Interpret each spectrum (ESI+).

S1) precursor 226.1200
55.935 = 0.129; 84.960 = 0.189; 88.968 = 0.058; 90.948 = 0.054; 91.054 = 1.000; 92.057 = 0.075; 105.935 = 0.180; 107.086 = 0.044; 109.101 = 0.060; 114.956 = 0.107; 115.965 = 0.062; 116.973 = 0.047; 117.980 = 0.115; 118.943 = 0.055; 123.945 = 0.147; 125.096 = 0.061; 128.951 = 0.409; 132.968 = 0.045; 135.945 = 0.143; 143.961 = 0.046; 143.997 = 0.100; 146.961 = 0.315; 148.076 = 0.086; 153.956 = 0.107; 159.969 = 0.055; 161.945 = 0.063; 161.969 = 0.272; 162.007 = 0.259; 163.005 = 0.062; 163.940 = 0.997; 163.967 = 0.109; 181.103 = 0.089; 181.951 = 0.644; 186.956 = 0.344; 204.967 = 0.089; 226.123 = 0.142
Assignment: Best ion formula, uncertain: C15H16NO+. Some main peaks are unassigned, so the spectrum may be mixed. Retention time: 258 s.

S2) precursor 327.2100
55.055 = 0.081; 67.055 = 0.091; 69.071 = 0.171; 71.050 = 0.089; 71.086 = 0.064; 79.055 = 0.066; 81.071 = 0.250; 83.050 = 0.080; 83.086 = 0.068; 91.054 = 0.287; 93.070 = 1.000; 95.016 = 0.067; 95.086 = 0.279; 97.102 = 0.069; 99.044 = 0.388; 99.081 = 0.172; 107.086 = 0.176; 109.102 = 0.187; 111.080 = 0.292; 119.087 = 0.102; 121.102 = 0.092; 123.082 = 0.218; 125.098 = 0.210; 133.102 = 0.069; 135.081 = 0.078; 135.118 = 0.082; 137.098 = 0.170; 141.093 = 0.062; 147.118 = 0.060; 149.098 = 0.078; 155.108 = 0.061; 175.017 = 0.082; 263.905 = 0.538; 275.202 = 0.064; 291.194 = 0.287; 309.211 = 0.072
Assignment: Low-mass fragments fit 155.108 C9H15O2+, 135.118 C10H15+, 135.081 C9H11O+, 133.102 C10H13+, 123.082 C8H11O+, 121.102 C9H13+, 119.087 C9H11+, 109.102 C8H13+, 107.086 C8H11+, 99.081 C6H11O+, 97.102 C7H13+, 95.086 C7H11+, 93.070 C7H9+, 91.054 C7H7+, 83.086 C6H11+, 81.071 C6H9+, 79.055 C6H7+, 71.086 C5H11+, 69.071 C5H9+, 67.055 C5H7+, 55.055 C4H7+. Possible markers: 91.054 (benzyl or tropylium). Retention time: 266 s.

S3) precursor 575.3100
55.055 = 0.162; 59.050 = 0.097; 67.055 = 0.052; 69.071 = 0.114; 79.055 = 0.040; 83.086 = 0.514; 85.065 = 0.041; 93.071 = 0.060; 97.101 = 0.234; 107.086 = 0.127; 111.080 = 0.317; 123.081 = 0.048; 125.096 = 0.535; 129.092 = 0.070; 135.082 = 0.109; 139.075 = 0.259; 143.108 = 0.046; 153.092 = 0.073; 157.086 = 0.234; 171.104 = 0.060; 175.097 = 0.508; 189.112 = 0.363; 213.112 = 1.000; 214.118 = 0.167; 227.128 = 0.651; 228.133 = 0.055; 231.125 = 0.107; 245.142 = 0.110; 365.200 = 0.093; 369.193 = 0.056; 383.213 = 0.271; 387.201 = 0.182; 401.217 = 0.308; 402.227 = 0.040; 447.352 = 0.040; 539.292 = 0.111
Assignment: Best ion formula, uncertain: C28H47O12+. Retention time: 267 s.
Peak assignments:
m/z 401.217 C20H33O8+
m/z 387.201 C19H31O8+
m/z 369.193 C19H29O7+
m/z 227.128 C12H19O4+
m/z 213.112 C11H17O4+
m/z 189.112 C9H17O4+
m/z 175.097 C8H15O4+
m/z 157.086 C8H13O3+
m/z 153.092 C9H13O2+
m/z 143.108 C8H15O2+
m/z 139.075 C8H11O2+
m/z 135.082 C9H11O+
m/z 129.092 C7H13O2+
m/z 125.096 C8H13O+
m/z 123.081 C8H11O+
m/z 111.080 C7H11O+
m/z 107.086 C8H11+
m/z 97.101 C7H13+
m/z 93.071 C7H9+
m/z 85.065 C5H9O+
m/z 83.086 C6H11+
m/z 69.071 C5H9+
m/z 67.055 C5H7+
m/z 59.050 C3H7O+
m/z 55.055 C4H7+

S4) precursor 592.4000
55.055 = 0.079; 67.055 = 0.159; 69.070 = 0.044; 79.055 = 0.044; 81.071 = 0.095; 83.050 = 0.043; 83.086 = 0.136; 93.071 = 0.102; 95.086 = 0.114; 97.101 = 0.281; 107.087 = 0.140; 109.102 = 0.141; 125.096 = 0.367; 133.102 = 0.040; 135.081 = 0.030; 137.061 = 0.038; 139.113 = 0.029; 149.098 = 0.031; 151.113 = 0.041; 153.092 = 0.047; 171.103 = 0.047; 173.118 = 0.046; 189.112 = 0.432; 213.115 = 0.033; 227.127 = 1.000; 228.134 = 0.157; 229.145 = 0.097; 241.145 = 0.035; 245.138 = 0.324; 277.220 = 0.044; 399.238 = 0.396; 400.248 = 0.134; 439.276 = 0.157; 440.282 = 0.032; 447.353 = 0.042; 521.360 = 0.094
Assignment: Low-mass fragments fit 109.102 C8H13+, 107.087 C8H11+, 97.101 C7H13+, 95.086 C7H11+, 93.071 C7H9+, 83.086 C6H11+, 81.071 C6H9+, 67.055 C5H7+, 55.055 C4H7+. Tentative formulas, best first: C37H54NO5+ 0.38. Retention time: 271 s.

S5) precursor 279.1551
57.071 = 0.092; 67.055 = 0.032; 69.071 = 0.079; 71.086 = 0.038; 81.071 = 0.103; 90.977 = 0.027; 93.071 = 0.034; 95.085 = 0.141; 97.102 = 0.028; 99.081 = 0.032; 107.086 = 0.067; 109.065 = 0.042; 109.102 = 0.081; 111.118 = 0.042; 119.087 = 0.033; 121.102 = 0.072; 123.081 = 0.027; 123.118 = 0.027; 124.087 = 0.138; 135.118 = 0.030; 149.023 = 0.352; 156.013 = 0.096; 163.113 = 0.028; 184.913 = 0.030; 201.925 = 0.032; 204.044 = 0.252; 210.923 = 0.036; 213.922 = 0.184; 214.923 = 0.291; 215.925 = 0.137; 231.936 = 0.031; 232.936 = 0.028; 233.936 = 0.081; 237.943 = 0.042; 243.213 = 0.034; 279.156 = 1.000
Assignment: Low-mass fragments fit 135.118 C10H15+, 123.118 C9H15+, 123.081 C8H11O+, 121.102 C9H13+, 111.118 C8H15+, 109.102 C8H13+, 107.086 C8H11+, 97.102 C7H13+, 95.085 C7H11+, 93.071 C7H9+, 81.071 C6H9+, 71.086 C5H11+, 69.071 C5H9+, 67.055 C5H7+, 57.071 C4H9+. Retention time: 274 s.

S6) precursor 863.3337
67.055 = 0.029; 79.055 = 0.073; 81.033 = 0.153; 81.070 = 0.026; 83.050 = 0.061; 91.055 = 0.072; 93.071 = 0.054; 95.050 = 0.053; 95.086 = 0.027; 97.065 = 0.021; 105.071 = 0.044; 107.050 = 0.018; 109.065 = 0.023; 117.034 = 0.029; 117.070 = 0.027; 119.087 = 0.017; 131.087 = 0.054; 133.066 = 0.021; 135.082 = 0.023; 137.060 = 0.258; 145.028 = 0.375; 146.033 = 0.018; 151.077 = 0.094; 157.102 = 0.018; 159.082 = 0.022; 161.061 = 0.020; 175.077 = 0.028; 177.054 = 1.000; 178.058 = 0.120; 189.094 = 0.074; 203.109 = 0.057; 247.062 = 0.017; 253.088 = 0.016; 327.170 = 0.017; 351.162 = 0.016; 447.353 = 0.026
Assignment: Low-mass fragments fit 131.087 C10H11+, 93.071 C7H9+, 91.055 C7H7+, 79.055 C6H7+. Retention time: 275 s.

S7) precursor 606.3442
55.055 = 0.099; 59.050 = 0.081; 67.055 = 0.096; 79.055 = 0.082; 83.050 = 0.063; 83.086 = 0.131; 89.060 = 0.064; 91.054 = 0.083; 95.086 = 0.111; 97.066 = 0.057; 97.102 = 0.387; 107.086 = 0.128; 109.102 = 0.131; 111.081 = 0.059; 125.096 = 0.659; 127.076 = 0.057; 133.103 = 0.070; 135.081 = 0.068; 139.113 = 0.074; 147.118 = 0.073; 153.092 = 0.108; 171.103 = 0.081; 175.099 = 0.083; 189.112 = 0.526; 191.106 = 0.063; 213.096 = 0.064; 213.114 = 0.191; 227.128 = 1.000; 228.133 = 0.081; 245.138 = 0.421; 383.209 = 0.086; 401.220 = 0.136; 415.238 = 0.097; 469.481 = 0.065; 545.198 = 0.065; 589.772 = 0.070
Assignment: Best ion formula, uncertain: C29H52NO12+. Retention time: 282 s.
Peak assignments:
m/z 401.220 C20H33O8+
m/z 383.209 C20H31O7+
m/z 245.138 C12H21O5+
m/z 227.128 C12H19O4+
m/z 213.096 C7H17O7+
m/z 191.106 C12H15O2+
m/z 189.112 C9H17O4+
m/z 171.103 C9H15O3+
m/z 153.092 C9H13O2+
m/z 147.118 C11H15+
m/z 135.081 C9H11O+
m/z 127.076 C7H11O2+
m/z 125.096 C8H13O+
m/z 111.081 C7H11O+
m/z 109.102 C8H13+
m/z 107.086 C8H11+
m/z 97.102 C7H13+
m/z 95.086 C7H11+
m/z 91.054 C7H7+
m/z 89.060 C4H9O2+
m/z 83.086 C6H11+
m/z 83.050 C5H7O+
m/z 79.055 C6H7+
m/z 67.055 C5H7+
m/z 59.050 C3H7O+
m/z 55.055 C4H7+

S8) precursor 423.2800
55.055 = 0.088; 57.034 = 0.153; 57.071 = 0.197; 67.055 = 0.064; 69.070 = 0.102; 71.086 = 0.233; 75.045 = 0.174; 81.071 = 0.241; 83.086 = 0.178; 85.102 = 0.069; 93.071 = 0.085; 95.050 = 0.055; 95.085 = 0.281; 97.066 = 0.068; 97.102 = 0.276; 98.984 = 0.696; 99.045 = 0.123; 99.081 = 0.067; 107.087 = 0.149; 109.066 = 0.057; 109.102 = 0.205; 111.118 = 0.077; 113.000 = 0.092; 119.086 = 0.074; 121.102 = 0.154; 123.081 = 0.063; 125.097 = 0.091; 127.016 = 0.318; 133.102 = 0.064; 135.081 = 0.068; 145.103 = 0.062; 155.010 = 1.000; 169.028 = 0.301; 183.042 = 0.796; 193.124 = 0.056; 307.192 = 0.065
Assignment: Low-mass fragments fit 135.081 C9H11O+, 125.097 C8H13O+, 123.081 C8H11O+, 121.102 C9H13+, 119.086 C9H11+, 111.118 C8H15+, 109.102 C8H13+, 109.066 C7H9O+, 107.087 C8H11+, 99.081 C6H11O+, 97.102 C7H13+, 95.085 C7H11+, 93.071 C7H9+, 85.102 C6H13+, 83.086 C6H11+, 81.071 C6H9+, 75.045 C3H7O2+, 71.086 C5H11+, 69.070 C5H9+, 67.055 C5H7+, 57.071 C4H9+, 57.034 C3H5O+, 55.055 C4H7+. Retention time: 297 s.

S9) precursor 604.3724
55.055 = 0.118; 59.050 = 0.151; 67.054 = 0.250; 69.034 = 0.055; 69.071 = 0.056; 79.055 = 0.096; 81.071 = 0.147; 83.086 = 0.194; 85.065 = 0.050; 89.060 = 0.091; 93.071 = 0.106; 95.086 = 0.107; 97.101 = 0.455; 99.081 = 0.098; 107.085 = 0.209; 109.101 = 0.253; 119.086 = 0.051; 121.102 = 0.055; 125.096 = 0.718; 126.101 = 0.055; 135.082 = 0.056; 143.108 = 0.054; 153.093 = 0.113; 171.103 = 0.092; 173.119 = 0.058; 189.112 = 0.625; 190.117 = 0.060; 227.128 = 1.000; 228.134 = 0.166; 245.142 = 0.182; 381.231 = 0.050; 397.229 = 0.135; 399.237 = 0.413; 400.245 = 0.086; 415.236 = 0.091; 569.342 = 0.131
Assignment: Best ion formula, uncertain: C30H54NO11+. Retention time: 298 s.
Peak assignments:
m/z 399.237 C21H35O7+
m/z 227.128 C12H19O4+
m/z 189.112 C9H17O4+
m/z 171.103 C9H15O3+
m/z 143.108 C8H15O2+
m/z 135.082 C9H11O+
m/z 125.096 C8H13O+
m/z 121.102 C9H13+
m/z 119.086 C9H11+
m/z 109.101 C8H13+
m/z 107.085 C8H11+
m/z 99.081 C6H11O+
m/z 97.101 C7H13+
m/z 95.086 C7H11+
m/z 93.071 C7H9+
m/z 89.060 C4H9O2+
m/z 85.065 C5H9O+
m/z 83.086 C6H11+
m/z 81.071 C6H9+
m/z 79.055 C6H7+
m/z 69.071 C5H9+
m/z 69.034 C4H5O+
m/z 67.054 C5H7+
m/z 59.050 C3H7O+
m/z 55.055 C4H7+

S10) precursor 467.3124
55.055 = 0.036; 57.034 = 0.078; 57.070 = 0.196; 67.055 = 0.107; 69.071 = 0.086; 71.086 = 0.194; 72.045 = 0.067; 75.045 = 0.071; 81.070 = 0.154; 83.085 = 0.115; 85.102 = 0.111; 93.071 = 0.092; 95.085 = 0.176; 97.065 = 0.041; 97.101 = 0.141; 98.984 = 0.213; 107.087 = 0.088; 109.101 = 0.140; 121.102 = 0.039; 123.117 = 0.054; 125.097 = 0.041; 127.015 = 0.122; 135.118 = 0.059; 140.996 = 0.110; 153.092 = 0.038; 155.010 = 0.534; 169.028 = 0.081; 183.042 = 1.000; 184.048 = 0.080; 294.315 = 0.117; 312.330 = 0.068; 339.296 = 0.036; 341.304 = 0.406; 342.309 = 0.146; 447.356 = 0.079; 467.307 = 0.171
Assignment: Ion C23H48O7P+, likely [M+H]+ of C23H47O7P; structure open. Retention time: 304 s.
Structure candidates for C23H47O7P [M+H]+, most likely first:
CCCCCCCCCCCCCCCCCC(=O)OCC(O)COP(=O)(O)OCC (in silico): 0.14
CCCCCCCCCCCCCCCCCC(=O)OCC(O)COP(=O)(OC)OC (in silico): 0.08
something else: 0.78
Peak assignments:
m/z 341.304 C21H41O3+
m/z 183.042 C5H12O5P+
m/z 155.010 C3H8O5P+
m/z 135.118 C10H15+
m/z 127.015 C2H8O4P+
m/z 125.097 C8H13O+
m/z 123.117 C9H15+
m/z 109.101 C8H13+
m/z 107.087 C8H11+
m/z 98.984 H4O4P+
m/z 97.101 C7H13+
m/z 97.065 C6H9O+
m/z 95.085 C7H11+
m/z 93.071 C7H9+
m/z 85.102 C6H13+
m/z 83.085 C6H11+
m/z 81.070 C6H9+
m/z 75.045 C3H7O2+
m/z 71.086 C5H11+
m/z 69.071 C5H9+
m/z 67.055 C5H7+
m/z 57.070 C4H9+
m/z 57.034 C3H5O+

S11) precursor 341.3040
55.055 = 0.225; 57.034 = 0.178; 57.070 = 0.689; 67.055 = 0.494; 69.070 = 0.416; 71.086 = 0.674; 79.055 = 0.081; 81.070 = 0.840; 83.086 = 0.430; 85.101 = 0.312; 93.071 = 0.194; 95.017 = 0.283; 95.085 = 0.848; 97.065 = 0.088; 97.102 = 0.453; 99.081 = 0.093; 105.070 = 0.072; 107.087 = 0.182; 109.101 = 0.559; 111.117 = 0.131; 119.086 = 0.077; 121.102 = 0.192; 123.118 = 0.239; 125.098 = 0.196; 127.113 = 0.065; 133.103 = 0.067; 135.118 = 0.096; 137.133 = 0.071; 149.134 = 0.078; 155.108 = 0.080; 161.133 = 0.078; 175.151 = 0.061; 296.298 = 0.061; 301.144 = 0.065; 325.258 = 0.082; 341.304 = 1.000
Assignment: Probably MG 18:0, C21H42O4, as [M+H-H2O]+. Retention time: 308 s.
Peak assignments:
m/z 341.304 precursor
m/z 161.133 C12H17+
m/z 155.108 C9H15O2+
m/z 149.134 C11H17+
m/z 137.133 C10H17+
m/z 135.118 C10H15+
m/z 127.113 C8H15O+
m/z 123.118 C9H15+
m/z 121.102 C9H13+
m/z 119.086 C9H11+
m/z 111.117 C8H15+
m/z 109.101 C8H13+
m/z 107.087 C8H11+
m/z 105.070 C8H9+
m/z 99.081 C6H11O+
m/z 97.102 C7H13+
m/z 97.065 C6H9O+
m/z 95.085 C7H11+
m/z 93.071 C7H9+
m/z 85.101 C6H13+
m/z 83.086 C6H11+
m/z 81.070 C6H9+
m/z 79.055 C6H7+
m/z 71.086 C5H11+
m/z 69.070 C5H9+
m/z 67.055 C5H7+
m/z 57.070 C4H9+
m/z 57.034 C3H5O+
m/z 55.055 C4H7+

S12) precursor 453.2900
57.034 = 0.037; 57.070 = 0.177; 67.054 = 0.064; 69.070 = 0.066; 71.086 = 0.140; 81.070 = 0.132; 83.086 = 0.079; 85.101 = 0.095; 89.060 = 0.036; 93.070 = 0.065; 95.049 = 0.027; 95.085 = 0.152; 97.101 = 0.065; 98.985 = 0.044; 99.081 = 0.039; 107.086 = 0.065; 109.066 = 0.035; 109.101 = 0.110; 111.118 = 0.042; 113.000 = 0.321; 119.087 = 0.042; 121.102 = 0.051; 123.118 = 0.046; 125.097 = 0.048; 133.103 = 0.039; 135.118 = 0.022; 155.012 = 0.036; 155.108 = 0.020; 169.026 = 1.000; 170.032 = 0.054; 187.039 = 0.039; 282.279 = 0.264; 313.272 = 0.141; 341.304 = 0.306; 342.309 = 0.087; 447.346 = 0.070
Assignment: Low-mass fragments fit 121.102 C9H13+, 109.101 C8H13+, 107.086 C8H11+, 97.101 C7H13+, 95.085 C7H11+, 93.070 C7H9+, 85.101 C6H13+, 83.086 C6H11+, 81.070 C6H9+, 71.086 C5H11+, 69.070 C5H9+, 67.054 C5H7+, 57.070 C4H9+. Retention time: 310 s.

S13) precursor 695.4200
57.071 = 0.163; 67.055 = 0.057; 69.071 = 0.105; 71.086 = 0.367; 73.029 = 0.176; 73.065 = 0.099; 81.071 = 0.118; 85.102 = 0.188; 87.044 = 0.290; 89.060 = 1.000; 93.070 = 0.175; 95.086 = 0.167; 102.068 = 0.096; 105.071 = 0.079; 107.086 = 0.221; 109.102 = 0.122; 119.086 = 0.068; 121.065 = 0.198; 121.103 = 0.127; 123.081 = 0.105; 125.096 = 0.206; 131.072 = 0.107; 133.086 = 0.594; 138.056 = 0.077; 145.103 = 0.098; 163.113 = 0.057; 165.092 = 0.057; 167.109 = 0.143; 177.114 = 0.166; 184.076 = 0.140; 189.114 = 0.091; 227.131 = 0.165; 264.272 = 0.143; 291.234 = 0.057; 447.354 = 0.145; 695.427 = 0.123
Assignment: Low-mass fragments fit 138.056 C7H8NO2+, 123.081 C8H11O+, 119.086 C9H11+, 109.102 C8H13+, 107.086 C8H11+, 105.071 C8H9+, 95.086 C7H11+, 93.070 C7H9+, 89.060 C4H9O2+, 87.044 C4H7O2+, 85.102 C6H13+, 81.071 C6H9+, 73.029 C3H5O2+, 71.086 C5H11+, 69.071 C5H9+, 67.055 C5H7+, 57.071 C4H9+. Possible markers: 89.060 (polyethylene glycol unit). Retention time: 310 s.

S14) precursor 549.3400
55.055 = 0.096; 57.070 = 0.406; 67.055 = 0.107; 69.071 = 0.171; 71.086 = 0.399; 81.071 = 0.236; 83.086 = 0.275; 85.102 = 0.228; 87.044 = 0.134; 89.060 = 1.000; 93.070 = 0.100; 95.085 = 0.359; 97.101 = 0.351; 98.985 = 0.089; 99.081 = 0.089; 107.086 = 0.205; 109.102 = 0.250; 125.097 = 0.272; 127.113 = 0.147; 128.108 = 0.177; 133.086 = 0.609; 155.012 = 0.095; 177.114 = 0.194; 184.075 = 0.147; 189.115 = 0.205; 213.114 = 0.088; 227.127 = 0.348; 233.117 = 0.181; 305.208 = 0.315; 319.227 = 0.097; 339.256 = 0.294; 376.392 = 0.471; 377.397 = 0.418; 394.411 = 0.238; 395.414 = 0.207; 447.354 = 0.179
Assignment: Low-mass fragments fit 127.113 C8H15O+, 109.102 C8H13+, 107.086 C8H11+, 99.081 C6H11O+, 97.101 C7H13+, 95.085 C7H11+, 93.070 C7H9+, 89.060 C4H9O2+, 87.044 C4H7O2+, 85.102 C6H13+, 83.086 C6H11+, 81.071 C6H9+, 71.086 C5H11+, 69.071 C5H9+, 67.055 C5H7+, 57.070 C4H9+, 55.055 C4H7+. Possible markers: 89.060 (polyethylene glycol unit). Retention time: 321 s.

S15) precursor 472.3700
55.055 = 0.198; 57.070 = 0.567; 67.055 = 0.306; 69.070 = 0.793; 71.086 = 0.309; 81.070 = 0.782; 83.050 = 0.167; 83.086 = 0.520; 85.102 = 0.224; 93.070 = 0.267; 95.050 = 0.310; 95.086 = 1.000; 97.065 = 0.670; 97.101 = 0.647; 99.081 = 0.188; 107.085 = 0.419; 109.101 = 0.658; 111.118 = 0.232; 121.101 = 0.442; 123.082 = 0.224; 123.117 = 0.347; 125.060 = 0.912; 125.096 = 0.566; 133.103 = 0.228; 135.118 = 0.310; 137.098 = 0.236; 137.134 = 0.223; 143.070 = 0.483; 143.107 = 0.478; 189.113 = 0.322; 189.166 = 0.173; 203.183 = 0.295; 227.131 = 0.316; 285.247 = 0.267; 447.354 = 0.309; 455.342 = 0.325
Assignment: Neutral losses: NH3 to 455.342. Tentative formulas, best first: C25H50N3O5+ 0.56. Assuming C25H50N3O5+: fragments: 189.113 C9H17O4+, 143.107 C8H15O2+, 143.070 C7H11O3+, 125.096 C8H13O+, 125.060 C7H9O2+, 123.117 C9H15+, 121.101 C9H13+, 111.118 C8H15+, 109.101 C8H13+, 107.085 C8H11+, 99.081 C6H11O+, 97.101 C7H13+, 97.065 C6H9O+, 95.086 C7H11+, 95.050 C6H7O+, 93.070 C7H9+, 85.102 C6H13+, 83.086 C6H11+, 83.050 C5H7O+, 81.070 C6H9+, 71.086 C5H11+, 69.070 C5H9+, 67.055 C5H7+, 57.070 C4H9+, 55.055 C4H7+. Retention time: 333 s.

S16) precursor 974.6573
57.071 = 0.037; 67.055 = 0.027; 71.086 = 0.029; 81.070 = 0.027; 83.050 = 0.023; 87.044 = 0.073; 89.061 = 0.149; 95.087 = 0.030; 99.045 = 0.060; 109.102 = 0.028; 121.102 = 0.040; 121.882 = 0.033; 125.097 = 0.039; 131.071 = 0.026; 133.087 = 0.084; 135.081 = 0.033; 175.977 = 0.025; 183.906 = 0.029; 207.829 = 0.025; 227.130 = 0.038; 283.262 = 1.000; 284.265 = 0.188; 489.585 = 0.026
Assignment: Low-mass fragments fit 89.061 C4H9O2+, 87.044 C4H7O2+. Retention time: 338 s.

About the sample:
Source: Homo sapiens
Acquired on: Q Exactive
Preparation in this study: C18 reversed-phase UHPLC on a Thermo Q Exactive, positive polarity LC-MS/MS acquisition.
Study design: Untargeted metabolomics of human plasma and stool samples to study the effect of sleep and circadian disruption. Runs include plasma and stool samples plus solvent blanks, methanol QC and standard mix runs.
Material: feces
Method: C18 RP-UHPLC, positive mode, Q Exactive
Project: ONR HumanStudy
Keywords: Sleep
